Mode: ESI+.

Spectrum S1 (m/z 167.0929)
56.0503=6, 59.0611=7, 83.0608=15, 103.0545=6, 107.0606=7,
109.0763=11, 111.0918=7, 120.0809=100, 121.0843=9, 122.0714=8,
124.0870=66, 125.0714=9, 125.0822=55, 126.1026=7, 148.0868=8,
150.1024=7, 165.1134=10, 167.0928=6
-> The ion is C7H11N4O+. Estimated probability 0.93. RT 5.1 min.
Peak assignments: 56.0503 = C3H6N+ (C4H5N3O lost); 59.0611 = C2H7N2+ (C5H4N2O lost); 83.0608 = C4H7N2+ (C3H4N2O lost); 107.0606 = C6H7N2+ (CH4N2O lost); 109.0763 = C6H9N2+ (CH2N2O lost); 111.0918 = C6H11N2+ (CN2O lost); 122.0714 = C6H8N3+ (CH3NO lost); 124.0870 = C6H10N3+ (HNCO lost); 125.0714 = C6H9N2O+ (CH2N2 lost); 125.0822 = C5H9N4+ (C2H2O lost); 167.0928 = C7H11N4O+ (precursor)

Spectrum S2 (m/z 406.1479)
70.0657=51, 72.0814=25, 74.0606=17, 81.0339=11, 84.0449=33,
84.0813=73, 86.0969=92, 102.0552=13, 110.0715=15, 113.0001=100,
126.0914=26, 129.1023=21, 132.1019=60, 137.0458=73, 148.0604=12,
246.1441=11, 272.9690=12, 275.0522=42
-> Small ions: 110.0715 C5H8N3+, 102.0552 C4H8NO2+, 86.0969 C5H12N+, 84.0813 C5H10N+, 84.0449 C4H6NO+, 81.0339 C5H5O+, 74.0606 C3H8NO+, 72.0814 C4H10N+, 70.0657 C4H8N+. No formula scored well. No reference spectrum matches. RT 0.4 min.

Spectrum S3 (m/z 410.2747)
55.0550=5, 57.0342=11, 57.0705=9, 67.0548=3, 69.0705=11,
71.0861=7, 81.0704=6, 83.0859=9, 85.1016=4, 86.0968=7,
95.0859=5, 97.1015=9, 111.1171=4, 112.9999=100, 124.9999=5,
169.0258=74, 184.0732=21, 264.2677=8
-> Small ions: 97.1015 C7H13+, 95.0859 C7H11+, 86.0968 C5H12N+, 83.0859 C6H11+, 81.0704 C6H9+, 71.0861 C5H11+, 69.0705 C5H9+, 57.0705 C4H9+, 57.0342 C3H5O+, 55.0550 C4H7+. No formula scored well. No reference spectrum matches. RT 3.6 min.

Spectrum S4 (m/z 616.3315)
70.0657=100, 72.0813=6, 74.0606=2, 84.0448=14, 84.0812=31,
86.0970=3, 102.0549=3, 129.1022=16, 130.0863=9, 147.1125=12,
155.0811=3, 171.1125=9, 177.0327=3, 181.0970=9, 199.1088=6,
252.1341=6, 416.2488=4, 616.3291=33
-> Tentative composition C26H46N7O10+. Estimated probability 0.65. RT 0.7 min.
Peak assignments: 70.0657 = C4H8N+; 72.0813 = C4H10N+; 84.0448 = C4H6NO+; 84.0812 = C5H10N+; 129.1022 = C6H13N2O+; 130.0863 = C6H12NO2+; 147.1125 = C6H15N2O2+; 171.1125 = C8H15N2O2+; 181.0970 = C9H13N2O2+; 199.1088 = C9H15N2O3+; 252.1341 = C12H18N3O3+; 616.3291 = C26H46N7O10+ (precursor)

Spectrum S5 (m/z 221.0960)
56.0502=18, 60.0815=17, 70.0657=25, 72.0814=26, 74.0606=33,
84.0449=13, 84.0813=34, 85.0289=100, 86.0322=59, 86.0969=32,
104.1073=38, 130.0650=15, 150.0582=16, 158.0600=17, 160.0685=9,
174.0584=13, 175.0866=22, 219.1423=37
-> Tentative composition C8H17N2O3S+. This spectrum alone may not be enough to confirm it. Estimated probability 0.69. RT 0.4 min.
Peak assignments: 56.0502 = C3H6N+ (C5H11NO3S lost); 60.0815 = C3H10N+ (C5H7NO3S lost); 70.0657 = C4H8N+ (C4H9NO3S lost); 72.0814 = C4H10N+ (C4H7NO3S lost); 74.0606 = C3H8NO+ (C5H9NO2S lost); 84.0449 = C4H6NO+ (C4H11NO2S lost); 84.0813 = C5H10N+ (C3H7NO3S lost); 85.0289 = C4H5O2+ (C4H12N2OS lost); 86.0969 = C5H12N+ (C3H5NO3S lost); 104.1073 = C5H14NO+ (C3H3NO2S lost); 150.0582 = C5H12NO2S+ (C3H5NO lost); 174.0584 = C7H12NO2S+ (CH5NO lost)
Possible structures for C8H16N2O3S [M+H]+ (probability): Alanyl-methionine, CSCCC(NC(=O)C(C)N)C(=O)O 34%; something else 66%

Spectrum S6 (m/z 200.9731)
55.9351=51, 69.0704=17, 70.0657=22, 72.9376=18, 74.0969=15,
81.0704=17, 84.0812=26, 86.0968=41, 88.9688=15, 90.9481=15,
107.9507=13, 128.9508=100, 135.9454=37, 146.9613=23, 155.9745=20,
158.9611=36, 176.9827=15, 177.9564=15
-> Likely inorganic or metal-containing ion. Estimated probability 0.80. RT 1.9 min.

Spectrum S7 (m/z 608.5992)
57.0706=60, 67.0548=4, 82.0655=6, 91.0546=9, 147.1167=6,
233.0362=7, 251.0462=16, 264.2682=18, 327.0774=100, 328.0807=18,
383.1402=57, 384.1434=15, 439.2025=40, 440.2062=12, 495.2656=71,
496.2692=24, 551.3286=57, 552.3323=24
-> Tentative composition C39H78NO3+. A better scan would help confirm this. Some main peaks are unassigned, so the spectrum may be mixed. RT 5.0 min.

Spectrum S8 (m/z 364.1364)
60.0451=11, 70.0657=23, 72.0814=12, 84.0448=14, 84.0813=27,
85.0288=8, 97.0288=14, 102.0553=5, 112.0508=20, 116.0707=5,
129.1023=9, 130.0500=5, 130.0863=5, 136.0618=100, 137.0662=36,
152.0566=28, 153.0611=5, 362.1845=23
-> Small ions: 112.0508 C4H6N3O+, 102.0553 C4H8NO2+, 97.0288 C5H5O2+, 85.0288 C4H5O2+, 84.0813 C5H10N+, 84.0448 C4H6NO+, 72.0814 C4H10N+, 70.0657 C4H8N+, 60.0451 C2H6NO+. No formula scored well. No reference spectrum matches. RT 0.4 min.

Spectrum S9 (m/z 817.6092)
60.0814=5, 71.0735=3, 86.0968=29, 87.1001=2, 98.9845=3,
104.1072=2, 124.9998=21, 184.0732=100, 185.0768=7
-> Small ions: 86.0968 C5H12N+, 60.0814 C3H10N+. No formula scored well. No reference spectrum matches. RT 3.9 min.

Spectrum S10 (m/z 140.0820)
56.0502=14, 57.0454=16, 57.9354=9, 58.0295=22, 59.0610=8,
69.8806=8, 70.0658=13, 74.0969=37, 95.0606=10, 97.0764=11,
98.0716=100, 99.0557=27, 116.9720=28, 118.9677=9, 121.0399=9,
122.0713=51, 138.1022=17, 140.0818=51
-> C6H10N3O+; most likely C6H9N3O as [M+H]+. No structure assigned. Estimated probability 0.84. RT 3.7 min.
Peak assignments: 56.0502 = C3H6N+ (C3H4N2O lost); 57.0454 = C2H5N2+ (C4H5NO lost); 58.0295 = C2H4NO+ (C4H6N2 lost); 59.0610 = C2H7N2+ (C4H3NO lost); 70.0658 = C4H8N+ (C2H2N2O lost); 95.0606 = C5H7N2+ (CH3NO lost); 97.0764 = C5H9N2+ (HNCO lost); 98.0716 = C4H8N3+ (C2H2O lost); 99.0557 = C4H7N2O+ (C2H3N lost); 122.0713 = C6H8N3+ (H2O lost); 140.0818 = C6H10N3O+ (precursor)

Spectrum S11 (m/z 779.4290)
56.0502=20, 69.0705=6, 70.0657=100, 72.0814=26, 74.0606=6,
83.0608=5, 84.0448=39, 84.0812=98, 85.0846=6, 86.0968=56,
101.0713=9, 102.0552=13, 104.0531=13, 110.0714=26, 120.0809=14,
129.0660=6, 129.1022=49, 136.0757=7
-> Small ions: 129.0660 C5H9N2O2+, 120.0809 C8H10N+, 110.0714 C5H8N3+, 102.0552 C4H8NO2+, 101.0713 C4H9N2O+, 86.0968 C5H12N+, 84.0812 C5H10N+, 84.0448 C4H6NO+, 74.0606 C3H8NO+, 72.0814 C4H10N+, 70.0657 C4H8N+, 69.0705 C5H9+, 56.0502 C3H6N+. No formula scored well. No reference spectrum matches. RT 6.1 min.

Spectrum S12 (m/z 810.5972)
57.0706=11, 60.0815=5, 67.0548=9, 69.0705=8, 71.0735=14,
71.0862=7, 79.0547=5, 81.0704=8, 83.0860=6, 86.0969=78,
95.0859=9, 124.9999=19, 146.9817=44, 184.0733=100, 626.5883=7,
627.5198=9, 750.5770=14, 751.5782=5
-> C46H85NO8P+; most likely C46H84NO8P as [M+H]+. No structure assigned. A better scan would help confirm this. Estimated probability 0.76. RT 3.3 min.
Peak assignments: 57.0706 = C4H9+; 60.0815 = C3H10N+; 67.0548 = C5H7+; 69.0705 = C5H9+; 71.0862 = C5H11+; 79.0547 = C6H7+; 81.0704 = C6H9+; 83.0860 = C6H11+; 86.0969 = C5H12N+; 95.0859 = C7H11+; 124.9999 = C2H6O4P+; 184.0733 = C5H15NO4P+; 626.5883 = C42H76NO2+ (C4H9O6P lost)

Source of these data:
MS platform: Q Exactive Plus
Run type: pooled QC
Method: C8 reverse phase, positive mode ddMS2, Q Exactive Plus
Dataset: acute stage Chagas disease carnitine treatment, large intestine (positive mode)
